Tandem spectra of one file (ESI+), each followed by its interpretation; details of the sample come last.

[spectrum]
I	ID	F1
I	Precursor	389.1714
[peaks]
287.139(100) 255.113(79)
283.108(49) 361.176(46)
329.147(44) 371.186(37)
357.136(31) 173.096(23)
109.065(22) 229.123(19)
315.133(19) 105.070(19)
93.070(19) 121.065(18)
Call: Ion C20H25N2O6+, likely [M+H]+ of C20H24N2O6; structure open. Estimated probability 0.82. Eluted at 455 s.
Peak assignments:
- 361.176 C19H25N2O5+ (CO lost)
- 315.133 C17H19N2O4+ (C3H6O2 lost)
- 287.139 C16H19N2O3+ (C4H6O3 lost)
- 283.108 C16H15N2O3+ (C4H10O3 lost)
- 255.113 C15H15N2O2+ (C5H10O4 lost)
- 229.123 C15H17O2+ (C5H8N2O4 lost)
- 173.096 C12H13O+
- 121.065 C8H9O+
- 109.065 C7H9O+
- 105.070 C8H9+
- 93.070 C7H9+

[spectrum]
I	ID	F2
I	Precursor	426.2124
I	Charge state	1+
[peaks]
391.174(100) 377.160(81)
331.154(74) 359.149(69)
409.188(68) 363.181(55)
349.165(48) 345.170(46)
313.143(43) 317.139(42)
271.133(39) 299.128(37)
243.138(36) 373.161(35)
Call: Ion C21H32NO8+, likely [M+NH4]+ of C21H28O8; structure open. Estimated probability 0.94. Eluted at 456 s.
Peak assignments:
- 409.188 C21H29O8+ (NH3 lost)
- 377.160 C20H25O7+ (CH7NO lost)
- 363.181 C20H27O6+ (CH5NO2 lost)
- 359.149 C20H23O6+ (CH9NO2 lost)
- 349.165 C19H25O6+ (C2H7NO2 lost)
- 345.170 C20H25O5+ (CH7NO3 lost)
- 331.154 C19H23O5+ (C2H9NO3 lost)
- 317.139 C18H21O5+ (C3H11NO3 lost)
- 313.143 C19H21O4+ (C2H11NO4 lost)
- 299.128 C18H19O4+ (C3H13NO4 lost)
- 243.138 C16H19O2+ (C5H13NO6 lost)

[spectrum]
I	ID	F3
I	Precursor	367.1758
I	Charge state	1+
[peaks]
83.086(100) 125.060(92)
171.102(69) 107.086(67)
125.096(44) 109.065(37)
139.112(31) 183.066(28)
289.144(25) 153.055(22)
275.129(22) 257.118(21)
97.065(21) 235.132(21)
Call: Ion C19H27O7+, likely [M+H]+ of C19H26O7; structure open. Estimated probability 0.77. Eluted at 459 s.
Peak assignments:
- 289.144 C17H21O4+ (C2H6O3 lost)
- 275.129 C16H19O4+ (C3H8O3 lost)
- 257.118 C16H17O3+ (C3H10O4 lost)
- 183.066 C9H11O4+ (C10H16O3 lost)
- 171.102 C9H15O3+ (C10H12O4 lost)
- 153.055 C8H9O3+
- 139.112 C9H15O+
- 125.096 C8H13O+
- 125.060 C7H9O2+
- 109.065 C7H9O+
- 107.086 C8H11+
- 97.065 C6H9O+
- 83.086 C6H11+

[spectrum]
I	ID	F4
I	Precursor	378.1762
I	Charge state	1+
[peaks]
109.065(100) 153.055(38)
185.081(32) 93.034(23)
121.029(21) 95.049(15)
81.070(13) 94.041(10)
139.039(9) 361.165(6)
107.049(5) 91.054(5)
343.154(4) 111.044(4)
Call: Ion C16H28NO9+, likely [M+NH4]+ of C16H24O9; structure open. Estimated probability 0.87. Eluted at 462 s.
Peak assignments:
- 185.081 C9H13O4+ (C7H15NO5 lost)
- 153.055 C8H9O3+
- 139.039 C7H7O3+
- 121.029 C7H5O2+
- 109.065 C7H9O+
- 107.049 C7H7O+
- 95.049 C6H7O+
- 94.041 C6H6O+•
- 93.034 C6H5O+
- 91.054 C7H7+
- 81.070 C6H9+

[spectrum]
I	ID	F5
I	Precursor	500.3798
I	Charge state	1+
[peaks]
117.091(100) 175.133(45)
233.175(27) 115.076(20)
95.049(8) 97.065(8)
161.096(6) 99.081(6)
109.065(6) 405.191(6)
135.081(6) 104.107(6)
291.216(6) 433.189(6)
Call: [M+NH4]+ of C24H50O9; probably PPG (8), CC(O)COC(C)COC(C)COC(C)COC(C)COC(C)COC(C)COC(C)CO or a near isomer. Class: Organooxygen compounds. Estimated probability 0.80. Eluted at 462 s.
Structure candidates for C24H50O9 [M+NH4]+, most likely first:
- PPG (8), CC(O)COC(C)COC(C)COC(C)COC(C)COC(C)COC(C)COC(C)CO (0.21)
- not listed (0.79)
Peak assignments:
- 233.175 C12H25O4+
- 175.133 C9H19O3+
- 161.096 C11H13O+
- 135.081 C9H11O+
- 117.091 C6H13O2+
- 115.076 C6H11O2+
- 109.065 C7H9O+
- 99.081 C6H11O+
- 97.065 C6H9O+
- 95.049 C6H7O+

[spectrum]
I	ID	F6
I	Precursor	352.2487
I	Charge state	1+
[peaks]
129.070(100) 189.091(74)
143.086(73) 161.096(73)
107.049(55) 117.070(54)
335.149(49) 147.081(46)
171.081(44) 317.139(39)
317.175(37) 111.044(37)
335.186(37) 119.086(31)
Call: Ion C20H34NO4+, likely [M+NH4]+ of C20H30O4; structure open. Estimated probability 0.84. Eluted at 466 s.
Peak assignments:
- 189.091 C12H13O2+ (C8H21NO2 lost)
- 171.081 C12H11O+ (C8H23NO3 lost)
- 161.096 C11H13O+ (C9H21NO3 lost)
- 147.081 C10H11O+
- 143.086 C11H11+
- 129.070 C10H9+
- 119.086 C9H11+
- 117.070 C9H9+
- 111.044 C6H7O2+
- 107.049 C7H7O+

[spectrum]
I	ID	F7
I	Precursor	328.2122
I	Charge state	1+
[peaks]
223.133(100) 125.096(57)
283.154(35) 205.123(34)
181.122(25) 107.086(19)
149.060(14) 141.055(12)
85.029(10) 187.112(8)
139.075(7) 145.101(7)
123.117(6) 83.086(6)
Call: Ion C17H30NO5+, likely [M+NH4]+ of C17H26O5; structure open. Estimated probability 0.86. Eluted at 470 s.
Peak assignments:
- 283.154 C15H23O5+ (C2H7N lost)
- 223.133 C13H19O3+ (C4H11NO2 lost)
- 181.122 C11H17O2+ (C6H13NO3 lost)
- 149.060 C9H9O2+ (C8H21NO3 lost)
- 145.101 C11H13+ (C6H17NO5 lost)
- 141.055 C7H9O3+ (C10H21NO2 lost)
- 139.075 C8H11O2+ (C9H19NO3 lost)
- 125.096 C8H13O+
- 123.117 C9H15+
- 107.086 C8H11+
- 85.029 C4H5O2+
- 83.086 C6H11+

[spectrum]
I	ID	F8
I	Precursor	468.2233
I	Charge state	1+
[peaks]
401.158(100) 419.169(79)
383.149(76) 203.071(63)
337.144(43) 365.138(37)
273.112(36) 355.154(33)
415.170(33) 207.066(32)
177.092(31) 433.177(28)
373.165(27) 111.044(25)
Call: Ion C23H34NO9+, likely [M+NH4]+ of C23H30O9; structure open. Estimated probability 0.98. Eluted at 472 s.
Peak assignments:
- 419.169 C22H27O8+ (CH7NO lost)
- 383.149 C22H23O6+ (CH11NO3 lost)
- 373.165 C21H25O6+ (C2H9NO3 lost)
- 365.138 C22H21O5+ (CH13NO4 lost)
- 355.154 C21H23O5+ (C2H11NO4 lost)
- 337.144 C21H21O4+ (C2H13NO5 lost)
- 273.112 C16H17O4+ (C7H17NO5 lost)
- 207.066 C11H11O4+
- 203.071 C12H11O3+
- 177.092 C11H13O2+
- 111.044 C6H7O2+

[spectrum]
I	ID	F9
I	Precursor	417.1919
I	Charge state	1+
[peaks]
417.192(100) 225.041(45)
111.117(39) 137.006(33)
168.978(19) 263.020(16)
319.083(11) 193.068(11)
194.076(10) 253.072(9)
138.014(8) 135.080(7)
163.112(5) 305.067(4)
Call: Low-mass fragments fit 163.112 C11H15O+, 135.080 C9H11O+, 111.117 C8H15+. Formula candidates: C24H33O2S2+ (100% of fragment height). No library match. Eluted at 478 s.

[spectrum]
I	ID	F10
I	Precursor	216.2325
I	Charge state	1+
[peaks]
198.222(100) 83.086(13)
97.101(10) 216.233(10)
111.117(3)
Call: A weak lead: SPB 13:0;O, C13H29NO, [M+H]+. Estimated probability 0.59. Eluted at 479 s.
Peak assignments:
- 216.233 precursor
- 198.222 C13H28N+ (H2O lost)
- 97.101 C7H13+ (C6H17NO lost)
- 83.086 C6H11+ (C7H19NO lost)

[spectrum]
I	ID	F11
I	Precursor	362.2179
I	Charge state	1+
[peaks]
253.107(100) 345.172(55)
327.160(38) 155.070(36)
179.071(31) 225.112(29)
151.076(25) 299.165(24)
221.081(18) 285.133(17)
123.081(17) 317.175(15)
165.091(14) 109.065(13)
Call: Tentative composition C17H32NO7+. This ion alone may not settle the call. Much of the strong signal is not assigned to this ion. Eluted at 481 s.

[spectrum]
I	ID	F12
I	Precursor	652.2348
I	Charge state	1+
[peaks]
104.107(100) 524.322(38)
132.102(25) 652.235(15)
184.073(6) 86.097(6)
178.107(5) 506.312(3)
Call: Low-mass fragments fit 132.102 C6H14NO2+, 104.107 C5H14NO+, 86.097 C5H12N+. Formula: undetermined. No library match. Eluted at 483 s.

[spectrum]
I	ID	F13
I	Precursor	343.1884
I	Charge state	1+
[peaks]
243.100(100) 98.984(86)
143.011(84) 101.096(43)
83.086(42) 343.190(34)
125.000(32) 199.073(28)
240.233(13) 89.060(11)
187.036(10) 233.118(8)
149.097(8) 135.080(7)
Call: Tentatively bis(2-butoxyethyl) 2-hydroxyethyl phosphate, CCCCOCCOP(=O)(OCCO)OCCOCCCC (C14H31O7P, [M+H]+). Class: Organic phosphoric acids and derivatives. Estimated probability 0.60. Eluted at 484 s.
Structure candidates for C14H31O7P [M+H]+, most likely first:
- bis(2-butoxyethyl) 2-hydroxyethyl phosphate, CCCCOCCOP(=O)(OCCO)OCCOCCCC (0.60)
- CCCCOCCOCCOP(=O)(O)OCCOCCCC (in silico) (0.05)
- not listed (0.35)
Peak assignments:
- 343.190 precursor
- 243.100 C8H20O6P+ (C6H12O lost)
- 199.073 C6H16O5P+ (C8H16O2 lost)
- 187.036 C4H12O6P+ (C10H20O lost)
- 149.097 C10H13O+ (C4H19O6P lost)
- 143.011 C2H8O5P+
- 135.080 C9H11O+
- 125.000 C2H6O4P+
- 101.096 C6H13O+
- 98.984 H4O4P+
- 89.060 C4H9O2+
- 83.086 C6H11+

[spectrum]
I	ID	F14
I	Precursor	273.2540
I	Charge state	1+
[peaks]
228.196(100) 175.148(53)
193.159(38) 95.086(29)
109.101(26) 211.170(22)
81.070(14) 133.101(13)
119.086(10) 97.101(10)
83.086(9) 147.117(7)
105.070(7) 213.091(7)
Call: Precursor loses C2H7N to 228.196. Low-mass fragments fit 109.101 C8H13+, 97.101 C7H13+, 95.086 C7H11+, 83.086 C6H11+, 81.070 C6H9+. Formula candidates: C15H33N2O2+ (58% of fragment height). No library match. Eluted at 485 s.

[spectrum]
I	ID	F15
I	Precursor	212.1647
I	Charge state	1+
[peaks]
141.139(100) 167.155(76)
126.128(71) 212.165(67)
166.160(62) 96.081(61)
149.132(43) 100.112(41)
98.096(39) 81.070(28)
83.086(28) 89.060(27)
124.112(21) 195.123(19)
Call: Composition C12H22NO2+; not identified further. Estimated probability 0.99. Eluted at 490 s.
Peak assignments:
- 212.165 precursor
- 166.160 C11H20N+ (CH2O2 lost)
- 149.132 C11H17+ (CH5NO2 lost)
- 126.128 C8H16N+ (C4H6O2 lost)
- 124.112 C8H14N+ (C4H8O2 lost)
- 100.112 C6H14N+ (C6H8O2 lost)
- 98.096 C6H12N+ (C6H10O2 lost)
- 96.081 C6H10N+ (C6H12O2 lost)
- 83.086 C6H11+ (C6H11NO2 lost)
- 81.070 C6H9+ (C6H13NO2 lost)

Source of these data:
Source given for the study: Ocean Environmental Samples
Instrument: Q Exactive
Method: Q Exactive
Data set: 220420 EcoHABMBARI0421 EnvMetabOrbi
